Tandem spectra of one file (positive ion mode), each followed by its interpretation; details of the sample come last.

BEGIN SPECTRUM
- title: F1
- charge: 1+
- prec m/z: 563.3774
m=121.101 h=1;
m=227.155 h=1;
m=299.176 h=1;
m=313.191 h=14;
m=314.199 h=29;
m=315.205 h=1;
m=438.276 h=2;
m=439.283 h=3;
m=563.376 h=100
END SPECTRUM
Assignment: The ion is C27H56NaO10+. This ion alone may not settle the call. Retention time: 8.8 min.

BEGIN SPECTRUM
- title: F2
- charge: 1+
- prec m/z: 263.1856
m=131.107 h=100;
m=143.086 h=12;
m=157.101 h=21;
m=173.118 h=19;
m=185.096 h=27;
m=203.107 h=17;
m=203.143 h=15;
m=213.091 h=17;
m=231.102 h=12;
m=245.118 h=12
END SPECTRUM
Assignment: Fragments with one fitting formula: 173.118 C9H17O3+, 131.107 C7H15O2+. Tentative formulas, best first: C13H27O5+, score 0.17. Retention time: 8.9 min.

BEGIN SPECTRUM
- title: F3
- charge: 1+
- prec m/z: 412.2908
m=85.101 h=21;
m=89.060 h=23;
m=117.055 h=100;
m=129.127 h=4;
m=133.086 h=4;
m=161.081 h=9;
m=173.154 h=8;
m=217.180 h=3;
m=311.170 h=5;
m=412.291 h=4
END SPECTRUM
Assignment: Likely CCCCCCOCCOCCOCCOCCOCCOCC(=O)OC (C19H38O8, [M+NH4]+). Class: Carboxylic acids and derivatives. Estimated probability 0.74. Retention time: 9.3 min.
Peaks: 85.101 = C6H13+ from *CCCCCC; 89.060 = C4H9O2+; 117.055 = C5H9O3+ from *CCOCC(=O)OC; 161.081 = C7H13O4+ from *CCOCCOCC(=O)OC; 173.154 = C10H21O2+ from *CCOCCOCCCCCC; 311.170 = C13H27O8+ from *OCCOCCOCCOCCOCCOCC(=O)OC; 412.291 = precursor
Structure candidates for C19H38O8 [M+NH4]+, most likely first: CCCCCCOCCOCCOCCOCCOCCOCC(=O)OC 74%; other 26%

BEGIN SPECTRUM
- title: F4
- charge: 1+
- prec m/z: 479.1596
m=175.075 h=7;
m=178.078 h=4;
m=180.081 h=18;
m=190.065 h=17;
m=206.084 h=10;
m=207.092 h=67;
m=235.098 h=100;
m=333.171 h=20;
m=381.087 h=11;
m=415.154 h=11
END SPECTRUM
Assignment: C24H24ClN6O3+; most likely C24H23ClN6O3 as [M+H]+. No structure assigned. Class: Azoles. Estimated probability 0.87. Retention time: 9.0 min.
Peaks: 180.081 = C13H10N+; 190.065 = C14H8N+; 206.084 = C14H10N2+•; 207.092 = C14H11N2+; 235.098 = C14H11N4+; 333.171 = C20H21N4O+; 381.087 = C18H14ClN6O2+ (C6H10O lost)
Structure candidates for C24H23ClN6O3 [M+H]+, most likely first: CCCC(O)c1nc(Cl)c(C2OC=CO2)n1Cc1ccc(-c2ccccc2-c2nn[nH]n2)cc1 (in silico) 11%; CCCC(OC(C)=O)c1nc(Cl)c(C=O)n1Cc1ccc(-c2ccccc2-c2nn[nH]n2)cc1 (in silico) 7%; other 82%

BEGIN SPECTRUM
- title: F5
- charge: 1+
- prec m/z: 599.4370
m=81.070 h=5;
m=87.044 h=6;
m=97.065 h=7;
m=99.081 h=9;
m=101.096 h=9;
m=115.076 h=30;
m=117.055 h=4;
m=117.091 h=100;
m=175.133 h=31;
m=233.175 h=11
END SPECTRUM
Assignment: [M+H]+ of C30H62O11; best candidate, uncertain: PPG (10), CC(O)COC(C)COC(C)COC(C)COC(C)COC(C)COC(C)COC(C)COC(C)COC(C)CO. Class: Organooxygen compounds. Estimated probability 0.50. Retention time: 9.3 min.
Peaks: 81.070 = C6H9+; 87.044 = C4H7O2+; 97.065 = C6H9O+; 99.081 = C6H11O+; 101.096 = C6H13O+; 115.076 = C6H11O2+; 117.055 = C5H9O3+; 117.091 = C6H13O2+; 175.133 = C9H19O3+; 233.175 = C12H25O4+
Structure candidates for C30H62O11 [M+H]+, most likely first: PPG (10), CC(O)COC(C)COC(C)COC(C)COC(C)COC(C)COC(C)COC(C)COC(C)COC(C)CO 50%; CC(O)COC(C)COC(C)COC(C)COC(C)COCC(C)OCC(C)OCC(C)OCC(C)OCC(C)O 9%; other 41%

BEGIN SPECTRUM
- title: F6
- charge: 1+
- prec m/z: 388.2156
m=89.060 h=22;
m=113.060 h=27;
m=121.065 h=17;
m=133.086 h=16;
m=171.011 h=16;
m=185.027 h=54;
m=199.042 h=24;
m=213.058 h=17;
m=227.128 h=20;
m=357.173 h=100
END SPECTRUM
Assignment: Tentative composition C19H34NO5S+. Estimated probability 0.57. Retention time: 9.2 min.
Peaks: 113.060 = C6H9O2+; 121.065 = C8H9O+; 171.011 = C7H7O3S+; 185.027 = C8H9O3S+; 199.042 = C9H11O3S+; 213.058 = C10H13O3S+; 227.128 = C12H19O4+; 357.173 = C18H29O5S+ (CH5N lost)

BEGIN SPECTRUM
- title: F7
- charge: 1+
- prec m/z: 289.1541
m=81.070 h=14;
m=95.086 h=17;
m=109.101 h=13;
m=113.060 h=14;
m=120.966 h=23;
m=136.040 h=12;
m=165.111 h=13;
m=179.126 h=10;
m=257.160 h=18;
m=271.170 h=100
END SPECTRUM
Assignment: Tentative composition C12H27NaO4P+. The call may need more than this one scan. Retention time: 9.0 min.

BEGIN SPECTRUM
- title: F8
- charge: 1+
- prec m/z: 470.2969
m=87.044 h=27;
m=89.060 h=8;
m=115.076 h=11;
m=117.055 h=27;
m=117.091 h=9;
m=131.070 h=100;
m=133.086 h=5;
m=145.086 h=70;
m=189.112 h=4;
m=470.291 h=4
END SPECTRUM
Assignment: C21H44NO10+; most likely C21H40O10 as [M+NH4]+. No structure assigned. Estimated probability 0.84. Retention time: 8.6 min.
Peaks: 87.044 = C4H7O2+; 89.060 = C4H9O2+; 115.076 = C6H11O2+; 117.055 = C5H9O3+; 117.091 = C6H13O2+; 131.070 = C6H11O3+; 145.086 = C7H13O3+; 189.112 = C9H17O4+; 470.291 = precursor
Structure candidates for C21H40O10 [M+NH4]+, most likely first: C=COCCOCCOCCOCCOCCOCCOCCOCCC(=O)OCC 19%; other 81%

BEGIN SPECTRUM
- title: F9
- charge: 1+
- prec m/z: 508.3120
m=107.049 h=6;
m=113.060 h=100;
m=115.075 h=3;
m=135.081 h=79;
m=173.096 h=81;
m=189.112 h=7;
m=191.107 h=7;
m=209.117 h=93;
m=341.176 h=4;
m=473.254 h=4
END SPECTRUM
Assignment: Tentative composition C24H46NO10+. This ion alone may not settle the call. Estimated probability 0.56. Retention time: 9.4 min.
Peaks: 107.049 = C7H7O+; 113.060 = C6H9O2+; 135.081 = C9H11O+; 173.096 = C12H13O+; 189.112 = C9H17O4+; 191.107 = C12H15O2+; 209.117 = C12H17O3+

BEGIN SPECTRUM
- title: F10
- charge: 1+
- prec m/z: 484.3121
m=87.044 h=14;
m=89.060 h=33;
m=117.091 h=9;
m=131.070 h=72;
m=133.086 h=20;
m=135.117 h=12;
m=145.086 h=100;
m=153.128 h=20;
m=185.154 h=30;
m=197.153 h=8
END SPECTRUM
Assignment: C22H46NO10+; most likely C22H42O10 as [M+NH4]+. No structure assigned. Estimated probability 0.87. Retention time: 9.4 min.
Peaks: 87.044 = C4H7O2+; 89.060 = C4H9O2+; 117.091 = C6H13O2+; 131.070 = C6H11O3+; 135.117 = C10H15+; 145.086 = C7H13O3+; 153.128 = C10H17O+; 185.154 = C11H21O2+; 197.153 = C12H21O2+

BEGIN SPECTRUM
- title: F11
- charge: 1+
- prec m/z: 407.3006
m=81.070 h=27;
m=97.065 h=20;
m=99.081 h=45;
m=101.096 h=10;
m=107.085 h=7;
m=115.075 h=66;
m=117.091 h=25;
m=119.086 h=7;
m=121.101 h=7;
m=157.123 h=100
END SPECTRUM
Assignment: C21H43O7+; most likely C21H42O7 as [M+H]+. No structure assigned. Estimated probability 0.74. Retention time: 9.1 min.
Peaks: 81.070 = C6H9+; 97.065 = C6H9O+; 99.081 = C6H11O+; 101.096 = C6H13O+; 107.085 = C8H11+; 115.075 = C6H11O2+; 117.091 = C6H13O2+; 119.086 = C9H11+; 121.101 = C9H13+; 157.123 = C9H17O2+
Structure candidates for C21H42O7 [M+H]+, most likely first: C=CCOCC(C)OCC(C)OCC(C)OCC(C)OCC(C)OCC(C)O 46%; other 54%

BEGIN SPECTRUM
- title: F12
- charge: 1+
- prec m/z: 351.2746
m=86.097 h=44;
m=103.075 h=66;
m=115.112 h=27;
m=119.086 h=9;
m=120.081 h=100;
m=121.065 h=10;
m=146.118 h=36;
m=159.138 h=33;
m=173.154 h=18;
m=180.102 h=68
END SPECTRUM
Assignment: Fragments with one fitting formula: 173.154 C10H21O2+, 159.138 C9H19O2+, 146.118 C7H16NO2+, 121.065 C8H9O+, 120.081 C8H10N+, 119.086 C9H11+, 115.112 C7H15O+, 103.075 C5H11O2+, 86.097 C5H12N+. Commonly read as 120.081 (phenylalanine immonium), 86.097 (leucine or isoleucine immonium), though other structures fit. Retention time: 8.9 min.

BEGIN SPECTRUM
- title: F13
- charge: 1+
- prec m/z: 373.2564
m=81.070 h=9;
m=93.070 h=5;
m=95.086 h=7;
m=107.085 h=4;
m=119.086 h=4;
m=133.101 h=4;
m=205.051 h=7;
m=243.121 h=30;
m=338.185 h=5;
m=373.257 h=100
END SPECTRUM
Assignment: C18H38NaO6+; most likely C18H38O6 as [M+Na]+. No structure assigned. This ion alone may not settle the call. Estimated probability 0.74. Retention time: 9.0 min.
Peaks: 81.070 = C6H9+; 93.070 = C7H9+; 95.086 = C7H11+; 107.085 = C8H11+; 119.086 = C9H11+; 243.121 = C10H20NaO5+; 373.257 = precursor

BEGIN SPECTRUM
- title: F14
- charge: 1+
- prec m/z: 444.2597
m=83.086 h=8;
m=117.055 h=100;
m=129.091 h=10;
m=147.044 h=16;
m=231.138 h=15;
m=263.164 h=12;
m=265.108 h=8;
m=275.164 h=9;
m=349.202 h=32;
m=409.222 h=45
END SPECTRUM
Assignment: C22H38NO8+; most likely C22H34O8 as [M+NH4]+. No structure assigned. Estimated probability 0.87. Retention time: 8.8 min.
Peaks: 83.086 = C6H11+; 117.055 = C5H9O3+; 129.091 = C7H13O2+; 147.044 = C9H7O2+; 231.138 = C15H19O2+; 263.164 = C16H23O3+; 349.202 = C20H29O5+ (C2H9NO3 lost); 409.222 = C22H33O7+ (H2O + NH3 lost)

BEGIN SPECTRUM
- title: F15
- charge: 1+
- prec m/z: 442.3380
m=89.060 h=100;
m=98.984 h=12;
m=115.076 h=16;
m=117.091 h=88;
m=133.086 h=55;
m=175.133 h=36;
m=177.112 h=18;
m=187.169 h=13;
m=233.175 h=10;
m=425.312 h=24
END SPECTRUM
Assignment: Tentative composition C21H48NO8+. Estimated probability 0.65. Retention time: 9.0 min.
Peaks: 89.060 = C4H9O2+; 115.076 = C6H11O2+; 117.091 = C6H13O2+; 175.133 = C9H19O3+; 177.112 = C8H17O4+; 187.169 = C11H23O2+; 233.175 = C12H25O4+; 425.312 = C21H45O8+ (NH3 lost)

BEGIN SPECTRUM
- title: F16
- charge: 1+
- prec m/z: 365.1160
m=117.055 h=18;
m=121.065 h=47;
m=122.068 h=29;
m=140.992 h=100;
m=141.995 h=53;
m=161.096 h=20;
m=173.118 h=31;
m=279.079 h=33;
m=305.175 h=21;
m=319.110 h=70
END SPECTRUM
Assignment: Mass differences fit CH2O2 to 319.110. Fragments with one fitting formula: 173.118 C9H17O3+, 121.065 C8H9O+, 117.055 C5H9O3+. Retention time: 8.8 min.

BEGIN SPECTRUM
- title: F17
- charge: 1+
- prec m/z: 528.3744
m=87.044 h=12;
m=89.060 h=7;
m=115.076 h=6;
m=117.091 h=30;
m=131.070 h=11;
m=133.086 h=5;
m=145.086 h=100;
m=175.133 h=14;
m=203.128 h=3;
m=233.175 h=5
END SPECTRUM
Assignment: C25H54NO10+; most likely C25H50O10 as [M+NH4]+. No structure assigned. Estimated probability 0.83. Retention time: 9.1 min.
Peaks: 87.044 = C4H7O2+; 89.060 = C4H9O2+; 115.076 = C6H11O2+; 117.091 = C6H13O2+; 131.070 = C6H11O3+; 145.086 = C7H13O3+; 175.133 = C9H19O3+; 233.175 = C12H25O4+

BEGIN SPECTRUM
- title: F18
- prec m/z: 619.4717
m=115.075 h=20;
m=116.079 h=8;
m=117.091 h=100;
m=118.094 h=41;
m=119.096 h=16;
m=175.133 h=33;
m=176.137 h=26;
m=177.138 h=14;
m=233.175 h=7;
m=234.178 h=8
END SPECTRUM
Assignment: Fragments with one fitting formula: 117.091 C6H13O2+, 115.075 C6H11O2+. Retention time: 9.1 min.

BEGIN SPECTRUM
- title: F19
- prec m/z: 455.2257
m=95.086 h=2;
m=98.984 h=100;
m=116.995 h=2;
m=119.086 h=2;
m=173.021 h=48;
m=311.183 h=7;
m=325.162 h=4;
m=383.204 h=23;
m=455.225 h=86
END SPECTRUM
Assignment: [M+Na]+ of C21H36O9; a weak lead is C=CC(=O)OC(C)COCC(COCC(C)OCC(C)OC(=O)C=C)OCC(C)O or something close to it. Estimated probability 0.50. Retention time: 8.9 min.
Peaks: 311.183 = C15H28NaO5+; 383.204 = C18H32NaO7+ (C3H4O2 lost); 455.225 = precursor

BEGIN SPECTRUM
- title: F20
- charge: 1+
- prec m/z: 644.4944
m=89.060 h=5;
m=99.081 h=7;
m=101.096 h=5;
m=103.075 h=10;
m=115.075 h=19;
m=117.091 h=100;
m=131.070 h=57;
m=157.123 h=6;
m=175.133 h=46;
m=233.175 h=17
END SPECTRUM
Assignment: C32H70NO11+; most likely C32H66O11 as [M+NH4]+. No structure assigned. Class: Organooxygen compounds. Estimated probability 0.76. Retention time: 9.0 min.
Peaks: 89.060 = C4H9O2+; 99.081 = C6H11O+; 101.096 = C6H13O+; 103.075 = C5H11O2+; 115.075 = C6H11O2+; 117.091 = C6H13O2+; 131.070 = C6H11O3+; 157.123 = C9H17O2+; 175.133 = C9H19O3+; 233.175 = C12H25O4+
Structure candidates for C32H66O11 [M+NH4]+, most likely first: CCOC(C)COC(C)COC(C)COC(C)COC(C)COC(C)COC(C)COC(C)COC(C)COC(C)CO 23%; CCOCC(C)OCC(C)OCC(C)OCC(C)OCC(C)OCC(C)OCC(C)OCC(C)OCC(C)OCC(C)O (in silico) 5%; other 72%

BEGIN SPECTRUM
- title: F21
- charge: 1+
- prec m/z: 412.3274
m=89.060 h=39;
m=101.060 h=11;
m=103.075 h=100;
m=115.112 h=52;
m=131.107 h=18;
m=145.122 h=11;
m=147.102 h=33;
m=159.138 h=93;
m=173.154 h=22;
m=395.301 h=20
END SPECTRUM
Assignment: C20H46NO7+; most likely C20H42O7 as [M+NH4]+. No structure assigned. Class: Organooxygen compounds. Estimated probability 0.88. Retention time: 8.8 min.
Peaks: 89.060 = C4H9O2+; 101.060 = C5H9O2+; 103.075 = C5H11O2+; 115.112 = C7H15O+; 131.107 = C7H15O2+; 145.122 = C8H17O2+; 147.102 = C7H15O3+; 159.138 = C9H19O2+; 173.154 = C10H21O2+; 395.301 = C20H43O7+ (NH3 lost)

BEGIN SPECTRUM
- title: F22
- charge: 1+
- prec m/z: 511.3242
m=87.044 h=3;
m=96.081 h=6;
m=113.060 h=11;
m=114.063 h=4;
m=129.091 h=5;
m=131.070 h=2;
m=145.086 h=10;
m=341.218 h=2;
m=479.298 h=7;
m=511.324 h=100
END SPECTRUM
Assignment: Mass differences fit CH4O to 479.298. Fragments with one fitting formula: 145.086 C7H13O3+, 131.070 C6H11O3+, 129.091 C7H13O2+, 113.060 C6H9O2+, 96.081 C6H10N+, 87.044 C4H7O2+. Retention time: 9.2 min.

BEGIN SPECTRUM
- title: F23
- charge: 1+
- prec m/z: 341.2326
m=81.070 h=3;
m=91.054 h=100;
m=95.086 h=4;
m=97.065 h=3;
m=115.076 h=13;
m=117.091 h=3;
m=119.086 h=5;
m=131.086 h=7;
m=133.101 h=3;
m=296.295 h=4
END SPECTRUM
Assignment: C19H33O5+; most likely C19H32O5 as [M+H]+. No structure assigned. Estimated probability 0.71. Retention time: 9.2 min.
Peaks: 91.054 = C7H7+; 95.086 = C7H11+; 115.076 = C6H11O2+; 119.086 = C9H11+; 131.086 = C10H11+

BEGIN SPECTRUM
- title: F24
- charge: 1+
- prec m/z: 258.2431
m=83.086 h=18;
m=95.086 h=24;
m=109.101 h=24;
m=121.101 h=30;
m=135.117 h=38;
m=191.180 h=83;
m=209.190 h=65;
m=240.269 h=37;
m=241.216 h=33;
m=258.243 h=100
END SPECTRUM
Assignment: Likely the lipid FA 14:1 methyl ester (C15H28O2, [M+NH4]+). Estimated probability 0.76. Retention time: 8.8 min.
Peaks: 83.086 = C6H11+; 95.086 = C7H11+; 109.101 = C8H13+; 121.101 = C9H13+; 135.117 = C10H15+; 191.180 = C14H23+ (CH9NO2 lost); 209.190 = C14H25O+ (CH7NO lost); 241.216 = C15H29O2+ (NH3 lost); 258.243 = precursor

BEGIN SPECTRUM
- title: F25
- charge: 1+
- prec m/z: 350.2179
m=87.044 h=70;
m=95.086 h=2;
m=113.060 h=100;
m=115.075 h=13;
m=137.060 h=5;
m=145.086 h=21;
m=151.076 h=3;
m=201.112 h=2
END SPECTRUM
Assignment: Tentative composition C16H32NO7+. This ion alone may not settle the call. Estimated probability 0.61. Retention time: 8.7 min.
Peaks: 87.044 = C4H7O2+; 113.060 = C6H9O2+; 115.075 = C6H11O2+; 137.060 = C8H9O2+; 145.086 = C7H13O3+

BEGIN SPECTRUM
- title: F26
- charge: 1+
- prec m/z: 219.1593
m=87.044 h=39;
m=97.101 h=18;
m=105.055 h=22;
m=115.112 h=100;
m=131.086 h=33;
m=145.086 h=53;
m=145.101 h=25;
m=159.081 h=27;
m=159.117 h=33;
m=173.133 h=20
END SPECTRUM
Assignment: C11H23O4+; most likely C11H22O4 as [M+H]+. No structure assigned. Estimated probability 0.79. Retention time: 9.2 min.
Peaks: 87.044 = C4H7O2+; 97.101 = C7H13+; 105.055 = C4H9O3+; 115.112 = C7H15O+; 131.086 = C10H11+ (CH12O4 lost); 145.086 = C7H13O3+ (C4H10O lost)

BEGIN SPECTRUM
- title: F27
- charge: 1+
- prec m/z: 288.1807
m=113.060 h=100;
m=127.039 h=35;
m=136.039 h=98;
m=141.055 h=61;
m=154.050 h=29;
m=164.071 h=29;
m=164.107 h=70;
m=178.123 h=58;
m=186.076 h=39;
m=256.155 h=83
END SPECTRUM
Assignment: Tentative composition C14H26NO5+. Estimated probability 0.81. Retention time: 9.0 min.
Peaks: 113.060 = C6H9O2+; 127.039 = C6H7O3+; 136.039 = C7H6NO2+; 141.055 = C7H9O3+; 154.050 = C7H8NO3+; 178.123 = C11H16NO+; 186.076 = C8H12NO4+; 256.155 = C13H22NO4+ (CH4O lost)

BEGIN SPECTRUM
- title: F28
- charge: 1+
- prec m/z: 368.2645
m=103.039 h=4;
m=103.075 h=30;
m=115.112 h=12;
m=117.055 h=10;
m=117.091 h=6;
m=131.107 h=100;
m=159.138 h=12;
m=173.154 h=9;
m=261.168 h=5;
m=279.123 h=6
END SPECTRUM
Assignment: C17H38NO7+; most likely C17H34O7 as [M+NH4]+. No structure assigned. Estimated probability 0.82. Retention time: 9.0 min.
Peaks: 103.039 = C4H7O3+; 103.075 = C5H11O2+; 115.112 = C7H15O+; 117.055 = C5H9O3+; 117.091 = C6H13O2+; 131.107 = C7H15O2+; 159.138 = C9H19O2+; 173.154 = C10H21O2+

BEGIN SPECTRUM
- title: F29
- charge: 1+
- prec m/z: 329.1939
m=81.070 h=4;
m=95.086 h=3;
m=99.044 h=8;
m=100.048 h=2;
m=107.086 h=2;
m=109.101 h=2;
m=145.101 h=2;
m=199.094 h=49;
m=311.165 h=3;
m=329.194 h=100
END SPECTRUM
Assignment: Fragments with one fitting formula: 99.044 C5H7O2+, 95.086 C7H11+, 81.070 C6H9+. Tentative formulas, best first: C15H30NaO6+, score 0.10. Retention time: 8.9 min.

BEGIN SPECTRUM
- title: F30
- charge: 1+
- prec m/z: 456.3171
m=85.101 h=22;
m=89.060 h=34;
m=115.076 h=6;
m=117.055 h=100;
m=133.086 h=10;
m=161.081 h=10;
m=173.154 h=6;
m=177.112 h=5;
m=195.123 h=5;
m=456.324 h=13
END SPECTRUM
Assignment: Likely CCCCCCOCCOCCOCCOCCOCCOCCOCC(=O)OC (C21H42O9, [M+NH4]+). Class: Carboxylic acids and derivatives. Estimated probability 0.71. Retention time: 9.3 min.
Peaks: 85.101 = C6H13+ from *CCCCCC; 89.060 = C4H9O2+; 115.076 = C6H11O2+; 117.055 = C5H9O3+ from *CCOCC(=O)OC; 161.081 = C7H13O4+ from *CCOCCOCC(=O)OC; 173.154 = C10H21O2+ from *CCOCCOCCCCCC; 177.112 = C8H17O4+; 195.123 = C8H19O5+
Structure candidates for C21H42O9 [M+NH4]+, most likely first: CCCCCCOCCOCCOCCOCCOCCOCCOCC(=O)OC 71%; other 29%

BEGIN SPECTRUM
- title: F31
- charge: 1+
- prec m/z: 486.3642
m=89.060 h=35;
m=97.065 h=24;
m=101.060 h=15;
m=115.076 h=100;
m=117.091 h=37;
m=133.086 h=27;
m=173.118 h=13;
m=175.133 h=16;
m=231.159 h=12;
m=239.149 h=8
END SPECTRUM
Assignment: C23H52NO9+; most likely C23H48O9 as [M+NH4]+. No structure assigned. Estimated probability 0.75. Retention time: 8.7 min.
Peaks: 89.060 = C4H9O2+; 97.065 = C6H9O+; 101.060 = C5H9O2+; 115.076 = C6H11O2+; 117.091 = C6H13O2+; 173.118 = C9H17O3+; 175.133 = C9H19O3+; 231.159 = C12H23O4+; 239.149 = C10H23O6+

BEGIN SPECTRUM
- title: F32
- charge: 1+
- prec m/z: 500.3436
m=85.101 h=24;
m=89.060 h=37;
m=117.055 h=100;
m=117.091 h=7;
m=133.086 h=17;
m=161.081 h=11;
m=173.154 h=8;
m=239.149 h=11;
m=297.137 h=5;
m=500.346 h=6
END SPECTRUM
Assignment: [M+NH4]+ of C23H46O10; best candidate, uncertain: CCCCCCOCCOCCOCCOCCOCCOCCOCCOCC(=O)OC. Class: Carboxylic acids and derivatives. Estimated probability 0.63. Retention time: 9.3 min.
Peaks: 85.101 = C6H13+; 89.060 = C4H9O2+; 117.055 = C5H9O3+; 117.091 = C6H13O2+; 161.081 = C7H13O4+; 173.154 = C10H21O2+; 239.149 = C10H23O6+; 500.346 = precursor
Structure candidates for C23H46O10 [M+NH4]+, most likely first: CCCCCCOCCOCCOCCOCCOCCOCCOCCOCC(=O)OC 63%; CCCCCCOCCOCCOCCOCCOCCOCCOCCOCCC(=O)O 5%; other 32%

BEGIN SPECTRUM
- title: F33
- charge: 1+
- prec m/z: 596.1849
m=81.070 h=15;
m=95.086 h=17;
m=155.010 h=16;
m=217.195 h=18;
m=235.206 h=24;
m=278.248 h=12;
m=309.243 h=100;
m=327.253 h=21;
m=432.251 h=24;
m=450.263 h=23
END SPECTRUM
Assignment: Fragments with one fitting formula: 95.086 C7H11+, 81.070 C6H9+. Retention time: 9.1 min.

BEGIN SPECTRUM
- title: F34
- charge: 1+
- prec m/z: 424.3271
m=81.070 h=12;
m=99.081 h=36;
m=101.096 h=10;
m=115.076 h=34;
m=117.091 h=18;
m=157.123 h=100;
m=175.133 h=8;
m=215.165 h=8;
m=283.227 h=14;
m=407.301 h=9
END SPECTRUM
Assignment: [M+NH4]+ of C21H42O7; best candidate, uncertain: C=CCOCC(C)OCC(C)OCC(C)OCC(C)OCC(C)OCC(C)O. Class: Organooxygen compounds. Estimated probability 0.62. Retention time: 9.2 min.
Peaks: 81.070 = C6H9+; 99.081 = C6H11O+; 101.096 = C6H13O+; 115.076 = C6H11O2+; 117.091 = C6H13O2+; 157.123 = C9H17O2+; 175.133 = C9H19O3+; 215.165 = C12H23O3+; 407.301 = C21H43O7+ (NH3 lost)
Structure candidates for C21H42O7 [M+NH4]+, most likely first: C=CCOCC(C)OCC(C)OCC(C)OCC(C)OCC(C)OCC(C)O 62%; other 38%

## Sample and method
Source given for the study: environmental samples
Acquired on: Q Exactive
Study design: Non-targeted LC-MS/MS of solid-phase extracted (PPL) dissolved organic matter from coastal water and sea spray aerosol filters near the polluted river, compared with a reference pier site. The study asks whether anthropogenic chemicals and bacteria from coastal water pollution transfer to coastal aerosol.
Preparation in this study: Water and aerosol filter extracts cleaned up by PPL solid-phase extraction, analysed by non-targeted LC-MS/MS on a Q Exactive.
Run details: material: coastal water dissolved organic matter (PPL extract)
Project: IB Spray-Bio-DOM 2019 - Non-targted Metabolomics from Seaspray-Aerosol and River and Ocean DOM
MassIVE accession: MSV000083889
